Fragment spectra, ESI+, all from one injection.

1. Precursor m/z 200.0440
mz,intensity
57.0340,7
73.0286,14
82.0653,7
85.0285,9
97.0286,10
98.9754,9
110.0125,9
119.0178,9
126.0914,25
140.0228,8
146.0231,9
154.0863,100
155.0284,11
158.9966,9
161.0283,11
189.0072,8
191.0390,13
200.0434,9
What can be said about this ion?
Small ions: 97.0286 C5H5O2+. Formula: undetermined. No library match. RT = 57 s

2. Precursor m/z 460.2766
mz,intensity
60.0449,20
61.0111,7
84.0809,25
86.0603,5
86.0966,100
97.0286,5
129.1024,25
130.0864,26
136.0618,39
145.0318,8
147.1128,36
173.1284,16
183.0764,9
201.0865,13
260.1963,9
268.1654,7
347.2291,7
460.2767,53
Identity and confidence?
Ion C20H38N5O7+, likely [M+H]+ of C20H37N5O7; structure open. Estimated probability 0.80. RT = 58 s.
Possible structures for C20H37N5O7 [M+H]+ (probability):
CCC(C)C(N)C(=O)NC(CCC(=O)O)C(=O)NC(C)C(=O)NC(CCCCN)C(=O)O (11%)
CCC(C)C(NC(=O)C(C)NC(=O)C(N)CCC(=O)O)C(=O)NC(CCCCN)C(=O)O (in silico) (4%)
not listed (85%)
Assigned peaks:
460.2767 C20H38N5O7+ (precursor)
347.2291 C15H31N4O5+
268.1654 C13H22N3O3+
260.1963 C12H26N3O3+
201.0865 C8H13N2O4+
183.0764 C8H11N2O3+
173.1284 C8H17N2O2+
147.1128 C6H15N2O2+
136.0618 C5H6N5+
130.0864 C6H12NO2+
129.1024 C6H13N2O+
97.0286 C5H5O2+
86.0966 C5H12N+
86.0603 C4H8NO+
84.0809 C5H10N+
60.0449 C2H6NO+

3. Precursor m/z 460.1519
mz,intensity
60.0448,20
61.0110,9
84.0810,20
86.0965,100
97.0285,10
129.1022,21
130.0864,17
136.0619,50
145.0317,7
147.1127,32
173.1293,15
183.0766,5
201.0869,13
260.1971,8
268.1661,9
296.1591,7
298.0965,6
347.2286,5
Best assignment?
Small ions: 147.1127 C6H15N2O2+, 136.0619 C5H6N5+, 130.0864 C6H12NO2+, 129.1022 C6H13N2O+, 97.0285 C5H5O2+, 86.0965 C5H12N+, 84.0810 C5H10N+, 60.0448 C2H6NO+. Possible markers: 136.0619 (protonated adenine), 86.0965 (leucine or isoleucine immonium), 84.0810 (lysine or pipecolate immonium). Formula: undetermined. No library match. RT = 60 s

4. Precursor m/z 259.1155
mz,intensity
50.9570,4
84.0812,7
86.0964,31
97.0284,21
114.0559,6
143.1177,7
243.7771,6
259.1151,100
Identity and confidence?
Small ions: 143.1177 C7H15N2O+, 86.0964 C5H12N+, 84.0812 C5H10N+. Possible markers: 86.0964 (leucine or isoleucine immonium), 84.0812 (lysine or pipecolate immonium). Formula: undetermined. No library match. RT = 63 s

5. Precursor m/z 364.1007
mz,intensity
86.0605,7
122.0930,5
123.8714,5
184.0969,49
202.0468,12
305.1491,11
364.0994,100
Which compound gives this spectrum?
Losses from the precursor: C6H10O5 to 202.0468. Small ions: 86.0605 C4H8NO+. Formula: undetermined. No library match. RT = 80 s

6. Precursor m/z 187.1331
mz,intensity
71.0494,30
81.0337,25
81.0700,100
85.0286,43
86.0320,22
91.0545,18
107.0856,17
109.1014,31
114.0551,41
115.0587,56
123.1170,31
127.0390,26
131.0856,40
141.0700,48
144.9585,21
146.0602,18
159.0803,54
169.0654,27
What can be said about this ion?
Ion C10H19O3+, likely [M+H]+ of C10H18O3; structure open. RT = 80 s

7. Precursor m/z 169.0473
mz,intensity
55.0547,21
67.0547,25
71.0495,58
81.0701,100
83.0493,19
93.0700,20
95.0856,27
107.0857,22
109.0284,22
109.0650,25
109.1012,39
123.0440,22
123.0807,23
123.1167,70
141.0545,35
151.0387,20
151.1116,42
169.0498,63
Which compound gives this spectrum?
Ion C8H9O4+, likely [M+H]+ of C8H8O4; structure open. Estimated probability 0.75. RT = 88 s.
Assigned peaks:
169.0498 C8H9O4+ (precursor)
151.0387 C8H7O3+
141.0545 C7H9O3+
123.0440 C7H7O2+
109.0284 C6H5O2+
83.0493 C5H7O+
81.0701 C6H9+
71.0495 C4H7O+
67.0547 C5H7+
55.0547 C4H7+

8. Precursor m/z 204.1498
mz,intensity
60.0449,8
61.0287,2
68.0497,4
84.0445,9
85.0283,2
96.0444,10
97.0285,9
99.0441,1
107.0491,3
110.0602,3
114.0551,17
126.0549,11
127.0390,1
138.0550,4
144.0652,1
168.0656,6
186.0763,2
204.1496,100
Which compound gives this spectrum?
Small ions: 68.0497 C4H6N+. Formula: undetermined. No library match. RT = 90 s

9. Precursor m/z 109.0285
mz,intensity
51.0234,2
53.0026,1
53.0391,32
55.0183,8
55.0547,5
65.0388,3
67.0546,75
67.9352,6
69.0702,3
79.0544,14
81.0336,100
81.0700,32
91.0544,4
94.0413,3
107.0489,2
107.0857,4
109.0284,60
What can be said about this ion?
Best ion formula, uncertain: C6H5O2+. Estimated probability 0.76. RT = 105 s.
Assigned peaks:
109.0284 C6H5O2+ (precursor)
81.0336 C5H5O+
55.0183 C3H3O+
53.0391 C4H5+

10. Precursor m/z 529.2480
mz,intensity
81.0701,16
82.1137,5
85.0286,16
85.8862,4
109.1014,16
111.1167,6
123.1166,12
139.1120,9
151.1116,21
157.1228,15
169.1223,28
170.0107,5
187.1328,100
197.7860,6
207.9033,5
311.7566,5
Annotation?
Best ion formula, uncertain: C22H41O14+. Another ion of the same compound would help confirm this. Estimated probability 0.81. RT = 129 s.
Assigned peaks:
187.1328 C10H19O3+
169.1223 C10H17O2+
157.1228 C9H17O2+
151.1116 C10H15O+
139.1120 C9H15O+
123.1166 C9H15+
111.1167 C8H15+
109.1014 C8H13+
85.0286 C4H5O2+
81.0701 C6H9+

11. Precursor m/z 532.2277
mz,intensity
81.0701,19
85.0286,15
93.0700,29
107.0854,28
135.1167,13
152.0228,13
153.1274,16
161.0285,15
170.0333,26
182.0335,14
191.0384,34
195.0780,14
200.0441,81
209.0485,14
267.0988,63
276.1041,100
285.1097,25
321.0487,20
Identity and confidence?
Small ions: 153.1274 C10H17O+, 135.1167 C10H15+, 107.0854 C8H11+, 93.0700 C7H9+, 85.0286 C4H5O2+, 81.0701 C6H9+. Formula: undetermined. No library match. RT = 129 s

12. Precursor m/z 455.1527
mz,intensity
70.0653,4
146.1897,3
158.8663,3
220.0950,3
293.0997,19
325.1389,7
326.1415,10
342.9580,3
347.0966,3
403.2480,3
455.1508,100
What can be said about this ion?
Losses from the precursor: C6H10O5 to 293.0997. Small ions: 70.0653 C4H8N+. Possible markers: 70.0653 (proline immonium). Formula: undetermined. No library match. RT = 129 s

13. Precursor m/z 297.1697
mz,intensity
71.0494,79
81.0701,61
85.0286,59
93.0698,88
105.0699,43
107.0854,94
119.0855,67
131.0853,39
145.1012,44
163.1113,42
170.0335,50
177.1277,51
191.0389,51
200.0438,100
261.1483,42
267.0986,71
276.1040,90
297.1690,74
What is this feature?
Losses from the precursor: 2 H2O to 261.1483. Small ions: 163.1113 C11H15O+, 145.1012 C11H13+, 131.0853 C10H11+, 119.0855 C9H11+, 107.0854 C8H11+, 105.0699 C8H9+, 93.0698 C7H9+, 85.0286 C4H5O2+, 81.0701 C6H9+, 71.0494 C4H7O+. Formula: undetermined. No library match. RT = 130 s

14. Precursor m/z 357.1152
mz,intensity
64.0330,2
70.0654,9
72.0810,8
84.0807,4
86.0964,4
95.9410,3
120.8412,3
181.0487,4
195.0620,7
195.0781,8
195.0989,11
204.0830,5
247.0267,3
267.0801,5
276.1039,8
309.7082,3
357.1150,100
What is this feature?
Losses from the precursor: C6H10O5 to 195.0620. Small ions: 86.0964 C5H12N+, 84.0807 C5H10N+, 72.0810 C4H10N+, 70.0654 C4H8N+. Possible markers: 86.0964 (leucine or isoleucine immonium), 84.0807 (lysine or pipecolate immonium), 70.0654 (proline immonium). Formula: undetermined. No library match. RT = 132 s

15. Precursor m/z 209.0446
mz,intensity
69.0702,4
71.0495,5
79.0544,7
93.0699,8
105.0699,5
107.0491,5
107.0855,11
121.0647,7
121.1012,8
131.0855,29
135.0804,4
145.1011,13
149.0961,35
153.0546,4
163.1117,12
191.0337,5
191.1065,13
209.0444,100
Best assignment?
Best ion formula, uncertain: C10H9O5+. RT = 134 s

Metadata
Source given for the study: environmental samples
Acquired on: Q Exactive
Run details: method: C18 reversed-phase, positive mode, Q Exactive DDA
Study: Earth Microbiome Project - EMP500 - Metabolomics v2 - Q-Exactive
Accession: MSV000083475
